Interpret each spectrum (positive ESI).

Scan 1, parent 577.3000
311.1383|100% "C18H19N2O3+"
148.0755|59% "C9H10NO+"
436.2230|57% "C25H30N3O4+"
452.2175|54% "C25H30N3O5+"
140.0706|51% "C7H10NO2+"
287.1386|47% "C16H19N2O3+"
166.0863|47% "C9H12NO2+"
164.0705|46% "C9H10NO2+"
313.1542|46% "C18H21N2O3+"
312.1453|28%
122.0600|13% "C7H8NO+"
271.1434|12% "C16H19N2O2+"
124.0754|11% "C7H10NO+"
307.1650|9% "C16H23N2O4+"
291.1701|6% "C16H23N2O3+"
453.2245|5%
437.2213|4% "C29H29N2O2+"
116.0706|4% "C5H10NO2+"
86.0965|4%
69.0698|3%
218.0829|3%
192.1022|3%
458.8454|3%
182.9034|3%
134.9912|3%
-> Best ion formula, uncertain: C32H41N4O6+. It comes off at 3.7 min.

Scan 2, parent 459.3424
255.2066|100% "C14H27N2O2+"
84.0809|79% "C5H10N+"
130.0862|71% "C6H12NO2+"
295.2264|64% "C18H31O3+"
459.3436|54% "C24H47N2O6+ (precursor)"
327.2272|53% "C17H31N2O4+"
173.1289|33% "C8H17N2O2+"
126.0218|20%
95.0853|18% "C7H11+"
277.2150|16%
128.0702|12% "C6H10NO2+"
147.1156|11%
107.0853|10% "C8H11+"
109.1009|10% "C8H13+"
126.1276|9% "C8H16N+"
81.0700|8% "C6H9+"
86.0966|8% "C5H12N+"
210.1851|7% "C13H24NO+"
145.1004|7% "C11H13+"
67.0545|7% "C5H7+"
121.0648|7% "C8H9O+"
93.0697|7% "C7H9+"
83.0853|7% "C6H11+"
99.0806|6% "C6H11O+"
159.1164|6% "C12H15+"
110.0957|6% "C7H12N+"
57.0703|5% "C4H9+"
157.1006|5% "C12H13+"
155.1078|5%
55.0547|5% "C4H7+"
119.1375|5%
112.1113|5% "C7H14N+"
125.0593|5% "C7H9O2+"
106.8576|5%
145.9833|5%
70.0655|4% "C4H8N+"
-> Likely formula C24H46N2O6 ([M+H]+, ion C24H47N2O6+). Likely class: Carboxylic acids and derivatives. It comes off at 3.7 min.

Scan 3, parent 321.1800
261.1479|100% "C16H21O3+ (CH4N2O lost)"
168.1017|68% "C9H14NO2+"
95.0490|66% "C6H7O+"
95.0856|64% "C7H11+"
107.0855|58% "C8H11+"
121.1011|56% "C9H13+"
109.1012|56% "C8H13+"
93.0698|55% "C7H9+"
81.0698|53% "C6H9+"
123.1166|50% "C9H15+"
67.0546|44% "C5H7+"
69.0702|42% "C5H9+"
135.1167|42% "C10H15+"
147.1166|41% "C11H15+"
150.0914|39% "C9H12NO+"
303.1945|34%
108.0808|34% "C7H10N+"
131.0855|31% "C10H11+"
178.0863|21% "C10H12NO2+"
119.0859|21% "C9H11+"
135.0806|20% "C9H11O+"
105.0698|20% "C8H9+"
55.0547|20% "C4H7+"
163.0751|19% "C10H11O2+"
149.0962|19% "C10H13O+"
303.1609|19%
121.0645|18% "C8H9O+"
133.1016|18% "C10H13+"
123.0801|18% "C8H11O+"
109.0650|16% "C7H9O+"
79.0543|16% "C6H7+"
84.0810|14% "C5H10N+"
85.0648|14% "C5H9O+"
161.0965|14% "C11H13O+"
289.1789|13%
83.0856|13% "C6H11+"
-> Likely formula C17H24N2O4 ([M+H]+, ion C17H25N2O4+). A better scan would help confirm this. It comes off at 3.7 min.

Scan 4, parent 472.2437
180.1017|100% "C10H14NO2+"
303.1695|29% "C17H23N2O3+"
347.1599|29% "C18H23N2O5+"
124.0756|6% "C7H10NO+"
168.0656|4% "C8H10NO3+"
181.1052|4%
304.1724|2%
472.2430|2% "C25H34N3O6+ (precursor)"
348.1627|2%
166.0865|2%
-> Best ion formula, uncertain: C25H34N3O6+. Another ion of the same compound would help confirm this. It comes off at 3.8 min.

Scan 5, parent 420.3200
420.3228|100% "C24H42N3O3+ (precursor)"
123.0442|80% "C7H7O2+"
84.0809|26% "C5H10N+"
292.2260|23% "C18H30NO2+"
81.0701|22% "C6H9+"
126.0218|21%
86.0966|19% "C5H12N+"
119.0854|18% "C9H11+"
107.0856|18% "C8H11+"
171.1165|18% "C13H15+"
130.0860|16% "C6H12NO2+"
93.0701|15% "C7H9+"
105.0699|14% "C8H9+"
130.0498|14% "C5H8NO3+"
147.1167|14% "C11H15+"
72.0811|13% "C4H10N+"
98.8608|12%
70.0654|12% "C4H8N+"
133.1010|12% "C10H13+"
385.2368|12%
133.0647|11% "C9H9O+"
99.0803|10% "C6H11O+"
61.0158|8%
-> Best ion formula, uncertain: C24H42N3O3+. A better scan would help confirm this. It comes off at 3.8 min.

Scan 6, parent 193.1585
193.1585|100% "C13H21O+ (precursor)"
135.0439|55%
79.0543|34% "C6H7+"
133.1010|25% "C10H13+ (C3H8O lost)"
81.0336|15% "C5H5O+"
58.0655|14%
119.0851|13% "C9H11+ (C4H10O lost)"
123.0804|13% "C8H11O+ (C5H10 lost)"
105.0698|13% "C8H9+ (C5H12O lost)"
175.1113|12%
147.1169|11% "C11H15+ (C2H6O lost)"
91.0541|11% "C7H7+"
81.0701|11% "C6H9+"
67.0545|10% "C5H7+"
175.1479|10% "C13H19+ (H2O lost)"
95.0854|9% "C7H11+ (C6H10O lost)"
109.1011|8% "C8H13+ (C5H8O lost)"
95.0490|8% "C6H7O+ (C7H14 lost)"
166.1589|8%
99.0803|7% "C6H11O+ (C7H10 lost)"
93.0698|7% "C7H9+"
71.0857|7% "C5H11+"
96.0806|7%
133.0644|7%
107.0492|3% "C7H7O+ (C6H14 lost)"
83.0856|3% "C6H11+"
131.0853|3% "C10H11+ (C3H10O lost)"
157.1003|3%
137.0965|3% "C9H13O+ (C4H8 lost)"
161.0597|3%
189.0428|3%
107.0856|3% "C8H11+ (C5H10O lost)"
138.0913|3%
69.0701|2% "C5H9+"
109.0647|2% "C7H9O+ (C6H12 lost)"
171.0333|2%
-> Composition C13H21O+; not identified further. It comes off at 3.8 min.

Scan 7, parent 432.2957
146.0811|100% "C6H12NO3+"
128.0704|29% "C6H10NO2+"
246.1688|18%
432.2956|14% "C22H42NO7+ (precursor)"
229.0746|11%
84.0807|9% "C5H10N+"
81.0698|9% "C6H9+"
369.1945|5%
60.0449|5% "C2H6NO+"
130.0857|4% "C6H12NO2+"
333.1749|4%
95.0858|4% "C7H11+"
87.0440|4% "C4H7O2+"
98.0602|4%
351.1844|4%
120.0656|4%
107.0856|4%
318.1927|4%
67.0547|4%
159.1163|4%
146.0271|4%
147.0841|3%
121.1008|3%
70.0652|3%
86.0602|3%
116.0704|3%
109.1013|3%
147.1167|3%
110.0715|3%
414.2331|3%
133.1013|3%
247.0845|3%
288.1795|3%
319.2437|3%
211.1309|3%
126.0222|2%
-> Best ion formula, uncertain: C22H42NO7+. A better scan would help confirm this. It comes off at 3.8 min.

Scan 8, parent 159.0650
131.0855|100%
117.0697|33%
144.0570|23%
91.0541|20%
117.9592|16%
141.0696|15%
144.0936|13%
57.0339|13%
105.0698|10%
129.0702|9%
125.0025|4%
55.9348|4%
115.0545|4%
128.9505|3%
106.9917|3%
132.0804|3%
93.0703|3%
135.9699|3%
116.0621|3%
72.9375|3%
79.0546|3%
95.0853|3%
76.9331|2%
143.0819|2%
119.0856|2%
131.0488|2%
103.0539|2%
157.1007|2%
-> Best ion formula, uncertain: C7H11O4+. A better scan would help confirm this. It comes off at 3.7 min.

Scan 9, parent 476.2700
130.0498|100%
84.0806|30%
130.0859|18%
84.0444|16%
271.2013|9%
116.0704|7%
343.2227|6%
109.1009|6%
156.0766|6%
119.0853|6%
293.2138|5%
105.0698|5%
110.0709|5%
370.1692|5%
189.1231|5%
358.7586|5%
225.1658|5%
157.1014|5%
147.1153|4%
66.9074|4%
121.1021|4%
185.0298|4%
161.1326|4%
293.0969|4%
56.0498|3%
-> By mass alone: 156.0766 C6H10N3O2+, 130.0859 C6H12NO2+, 130.0498 C5H8NO3+, 119.0853 C9H11+, 116.0704 C5H10NO2+, 109.1009 C8H13+, 105.0698 C8H9+, 84.0806 C5H10N+, 84.0444 C4H6NO+. Often a marker: 84.0806 (lysine or pipecolate immonium), 84.0444 (glutamate or glutamine fragment); isomers are possible. No formula scored well. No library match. It comes off at 3.7 min.

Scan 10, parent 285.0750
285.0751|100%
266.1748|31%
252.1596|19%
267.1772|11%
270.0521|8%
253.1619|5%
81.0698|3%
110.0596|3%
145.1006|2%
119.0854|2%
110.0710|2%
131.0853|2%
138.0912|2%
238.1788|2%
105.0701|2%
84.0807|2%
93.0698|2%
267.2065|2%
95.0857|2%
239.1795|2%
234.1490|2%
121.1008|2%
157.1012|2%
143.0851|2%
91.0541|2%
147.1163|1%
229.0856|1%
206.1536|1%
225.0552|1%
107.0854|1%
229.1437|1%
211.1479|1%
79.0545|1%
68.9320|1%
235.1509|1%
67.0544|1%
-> Best ion formula, uncertain: C16H13O5+. A better scan would help confirm this. It comes off at 3.8 min.

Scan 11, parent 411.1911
177.0544|100% "C10H9O3+ feruloyl acylium"
147.0440|37% "C9H7O2+ coumaroyl acylium"
145.0283|27% "C9H5O2+"
235.1440|24% "C13H19N2O2+ (*NCCCCNC(=O)C=Cc1ccc(O)cc1)"
265.1544|19% "C14H21N2O3+"
218.1171|7% "C13H16NO2+ (*CCCCNC(=O)C=Cc1ccc(O)cc1)"
178.0579|5%
393.2261|4%
72.0813|3%
248.1286|3%
95.0857|3%
84.0810|2%
89.1075|2%
148.0474|2%
117.0333|2%
-> Likely COc1cc(C=CC(=O)NCCCCNC(=O)C=Cc2ccc(O)cc2)ccc1O (C23H26N2O5, [M+H]+). Likely class: Cinnamic acids and derivatives. It comes off at 3.7 min.
Candidates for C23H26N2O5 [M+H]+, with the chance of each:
- COc1cc(C=CC(=O)NCCCCNC(=O)C=Cc2ccc(O)cc2)ccc1O: 0.71
- Coumaroyl feruloylputrescine, COc1cc(C=CC(=O)N(CCCCN)C(=O)C=Cc2ccc(O)cc2)ccc1O: 0.04
- something else: 0.25

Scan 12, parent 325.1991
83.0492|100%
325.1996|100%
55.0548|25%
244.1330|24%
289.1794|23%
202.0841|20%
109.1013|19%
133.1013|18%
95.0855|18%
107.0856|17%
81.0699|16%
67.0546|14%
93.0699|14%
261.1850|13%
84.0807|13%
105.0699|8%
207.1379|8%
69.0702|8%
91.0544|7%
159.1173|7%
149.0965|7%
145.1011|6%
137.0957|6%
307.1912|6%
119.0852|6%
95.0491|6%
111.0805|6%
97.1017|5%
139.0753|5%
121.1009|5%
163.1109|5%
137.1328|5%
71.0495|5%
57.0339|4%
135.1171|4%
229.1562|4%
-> Precursor loses 2 H2O to 289.1794. By mass alone: 159.1173 C12H15+, 145.1011 C11H13+, 137.0957 C9H13O+, 133.1013 C10H13+, 121.1009 C9H13+, 119.0852 C9H11+, 111.0805 C7H11O+, 109.1013 C8H13+, 107.0856 C8H11+, 105.0699 C8H9+, 97.1017 C7H13+, 95.0855 C7H11+, 95.0491 C6H7O+, 93.0699 C7H9+, 91.0544 C7H7+, 84.0807 C5H10N+, 83.0492 C5H7O+, 81.0699 C6H9+, 69.0702 C5H9+, 67.0546 C5H7+, 55.0548 C4H7+. No formula scored well. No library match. It comes off at 3.8 min.

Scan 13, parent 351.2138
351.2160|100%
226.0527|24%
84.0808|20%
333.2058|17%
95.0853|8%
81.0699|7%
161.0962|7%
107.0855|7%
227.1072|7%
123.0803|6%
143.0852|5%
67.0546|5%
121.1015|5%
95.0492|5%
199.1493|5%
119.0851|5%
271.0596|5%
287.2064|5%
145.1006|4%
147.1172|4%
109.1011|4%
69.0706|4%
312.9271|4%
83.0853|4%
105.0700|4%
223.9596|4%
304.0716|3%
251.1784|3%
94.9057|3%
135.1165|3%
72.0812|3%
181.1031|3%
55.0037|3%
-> By mass alone: 147.1172 C11H15+, 145.1006 C11H13+, 143.0852 C11H11+, 135.1165 C10H15+, 123.0803 C8H11O+, 121.1015 C9H13+, 119.0851 C9H11+, 109.1011 C8H13+, 107.0855 C8H11+, 105.0700 C8H9+, 95.0853 C7H11+, 95.0492 C6H7O+, 84.0808 C5H10N+, 83.0853 C6H11+, 81.0699 C6H9+, 72.0812 C4H10N+, 67.0546 C5H7+. Often a marker: 84.0808 (lysine or pipecolate immonium); isomers are possible. No formula scored well. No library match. It comes off at 3.7 min.

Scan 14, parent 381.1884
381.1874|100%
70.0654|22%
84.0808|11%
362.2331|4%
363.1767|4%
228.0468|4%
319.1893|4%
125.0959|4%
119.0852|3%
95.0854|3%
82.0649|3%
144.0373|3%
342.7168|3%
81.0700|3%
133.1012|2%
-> By mass alone: 133.1012 C10H13+, 125.0959 C8H13O+, 119.0852 C9H11+, 95.0854 C7H11+, 84.0808 C5H10N+, 82.0649 C5H8N+, 81.0700 C6H9+, 70.0654 C4H8N+. Often a marker: 84.0808 (lysine or pipecolate immonium), 70.0654 (proline immonium); isomers are possible. No formula scored well. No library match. It comes off at 3.7 min.

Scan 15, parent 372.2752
88.0757|100% "C4H10NO+"
372.2769|42% "C20H38NO5+ (precursor)"
355.1158|34%
228.1595|29% "C12H22NO3+"
313.1073|28%
81.0700|21% "C6H9+"
139.1119|20% "C9H15O+"
186.1490|20% "C10H20NO2+"
293.2109|19% "C18H29O3+ (C2H9NO2 lost)"
72.0445|18% "C3H6NO+"
93.0697|18% "C7H9+"
125.0959|16% "C8H13O+"
107.0856|16% "C8H11+"
86.0601|16% "C4H8NO+"
95.0854|10% "C7H11+"
131.0853|10% "C10H11+"
173.1171|9% "C9H17O3+"
70.0655|9% "C4H8N+"
159.1168|9% "C12H15+"
353.2472|9%
133.1012|9% "C10H13+"
147.1167|8% "C11H15+"
71.0857|8% "C5H11+"
109.1013|8% "C8H13+"
354.2595|8%
84.0809|8% "C5H10N+"
163.1113|7% "C11H15O+"
240.1599|7% "C13H22NO3+"
105.0700|7% "C8H9+"
165.0552|7% "C9H9O3+"
145.1011|7% "C11H13+"
119.0852|7% "C9H11+"
163.0757|7% "C10H11O2+"
83.0856|7% "C6H11+"
149.0957|7% "C10H13O+"
67.0543|6% "C5H7+"
-> Best ion formula, uncertain: C20H38NO5+. Another ion of the same compound would help confirm this. It comes off at 3.8 min.

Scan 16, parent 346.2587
60.0448|100% "C2H6NO+"
173.1170|14% "C9H17O3+"
346.2592|13% "C18H36NO5+ (precursor)"
160.1332|9% "C8H18NO2+"
142.1228|9% "C8H16NO+"
211.1330|8%
196.1329|6%
139.1113|5% "C9H15O+"
232.1538|5% "C11H22NO4+"
99.0803|5% "C6H11O+"
180.1015|5% "C10H14NO2+"
155.1062|4% "C9H15O2+"
214.1439|4%
81.0700|3%
188.0706|3%
109.1011|3%
142.0863|2%
152.0340|2%
57.0703|2%
107.0854|2%
95.0853|1%
67.0544|1%
93.0697|1%
159.0587|1%
133.1016|1%
293.2103|1%
84.0808|1%
261.1265|1%
125.0960|1%
95.0490|1%
193.1226|1%
-> Best ion formula, uncertain: C18H36NO5+. A better scan would help confirm this. It comes off at 3.8 min.

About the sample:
Sample origin: Mus musculus
Mass spectrometer: Q Exactive
Preparation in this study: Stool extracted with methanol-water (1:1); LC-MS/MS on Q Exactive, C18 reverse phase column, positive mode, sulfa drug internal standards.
Strain: C57BL/6N
Method: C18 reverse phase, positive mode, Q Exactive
Material: stool
Treatment: BBS (control)
Sleep: ad libitum
Extract: methanol-water (1:1)
Time: post stress
Latitude and longitude as deposited: 42.06 N, 87.67 W
Title: ONR Primary - Stool
Repository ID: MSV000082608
